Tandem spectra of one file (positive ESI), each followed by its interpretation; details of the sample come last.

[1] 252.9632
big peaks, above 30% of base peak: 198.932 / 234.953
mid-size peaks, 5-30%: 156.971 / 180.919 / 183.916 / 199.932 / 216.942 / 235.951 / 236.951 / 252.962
Reads as inorganic or metal-containing ion. This scan alone may not settle the call. tR 35 s.

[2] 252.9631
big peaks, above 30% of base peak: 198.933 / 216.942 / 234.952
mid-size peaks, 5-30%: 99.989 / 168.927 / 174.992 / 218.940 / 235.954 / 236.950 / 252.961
Reads as inorganic or metal-containing ion. tR 68 s.

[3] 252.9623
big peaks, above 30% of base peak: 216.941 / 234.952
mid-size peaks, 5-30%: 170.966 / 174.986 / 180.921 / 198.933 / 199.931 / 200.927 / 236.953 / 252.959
Reads as inorganic or metal-containing ion. tR 74 s.

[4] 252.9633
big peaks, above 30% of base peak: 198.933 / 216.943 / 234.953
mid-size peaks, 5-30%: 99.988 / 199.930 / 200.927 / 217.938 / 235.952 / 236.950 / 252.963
Reads as inorganic or metal-containing ion. This scan alone may not settle the call. tR 76 s.

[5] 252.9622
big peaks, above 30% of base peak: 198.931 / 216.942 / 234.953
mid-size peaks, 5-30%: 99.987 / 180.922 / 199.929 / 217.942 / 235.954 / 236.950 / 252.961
Reads as inorganic or metal-containing ion. tR 93 s.

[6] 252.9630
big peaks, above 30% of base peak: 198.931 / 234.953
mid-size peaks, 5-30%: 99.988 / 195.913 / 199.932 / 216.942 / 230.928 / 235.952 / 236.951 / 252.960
Reads as inorganic or metal-containing ion. tR 108 s.

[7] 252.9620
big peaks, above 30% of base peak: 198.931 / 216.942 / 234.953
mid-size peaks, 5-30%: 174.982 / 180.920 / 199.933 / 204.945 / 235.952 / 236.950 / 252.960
Reads as inorganic or metal-containing ion. tR 109 s.

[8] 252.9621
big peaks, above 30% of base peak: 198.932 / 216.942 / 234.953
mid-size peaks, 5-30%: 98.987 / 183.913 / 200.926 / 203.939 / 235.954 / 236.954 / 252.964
Reads as inorganic or metal-containing ion. tR 111 s.

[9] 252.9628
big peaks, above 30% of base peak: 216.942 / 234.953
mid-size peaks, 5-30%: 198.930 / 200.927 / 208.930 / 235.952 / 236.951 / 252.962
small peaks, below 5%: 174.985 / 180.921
Reads as inorganic or metal-containing ion. tR 120 s.

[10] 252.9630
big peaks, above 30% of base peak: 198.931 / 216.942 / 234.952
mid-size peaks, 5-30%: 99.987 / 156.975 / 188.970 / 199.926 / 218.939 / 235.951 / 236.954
Reads as inorganic or metal-containing ion. This scan alone may not settle the call. tR 130 s.

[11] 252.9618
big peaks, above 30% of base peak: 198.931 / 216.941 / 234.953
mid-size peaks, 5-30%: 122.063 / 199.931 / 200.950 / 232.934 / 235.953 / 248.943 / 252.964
Reads as inorganic or metal-containing ion. This scan alone may not settle the call. tR 177 s.

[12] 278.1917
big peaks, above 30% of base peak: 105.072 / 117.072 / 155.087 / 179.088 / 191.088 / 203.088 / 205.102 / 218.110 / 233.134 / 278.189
Composition C20H24N+; not identified further. This scan alone may not settle the call. tR 197 s.
Annotated peaks: m/z 117.072 C9H9+ (C11H15N lost) | m/z 155.087 C12H11+ (C8H13N lost) | m/z 179.088 C14H11+ (C6H13N lost) | m/z 191.088 C15H11+ (C5H13N lost) | m/z 205.102 C16H13+ (C4H11N lost) | m/z 233.134 C18H17+ (C2H7N lost) | m/z 278.189 C20H24N+ (precursor)

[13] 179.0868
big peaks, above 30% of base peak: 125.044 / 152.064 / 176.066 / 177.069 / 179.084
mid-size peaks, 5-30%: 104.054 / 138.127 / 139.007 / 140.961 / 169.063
Composition C14H11+; not identified further. This scan alone may not settle the call. tR 268 s.

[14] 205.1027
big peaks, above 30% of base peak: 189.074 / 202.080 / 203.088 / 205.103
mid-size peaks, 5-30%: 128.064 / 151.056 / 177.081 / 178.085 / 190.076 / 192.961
Tentative composition C16H13+. This scan alone may not settle the call. Much of the strong signal is not assigned to this ion. tR 272 s.

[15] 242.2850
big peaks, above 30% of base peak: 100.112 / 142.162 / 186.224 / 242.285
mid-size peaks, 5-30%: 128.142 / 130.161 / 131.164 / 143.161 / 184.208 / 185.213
Composition C16H36N+; not identified further. This scan alone may not settle the call. tR 279 s.

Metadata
Mass spectrometer: maXis
Run type: blank
Method: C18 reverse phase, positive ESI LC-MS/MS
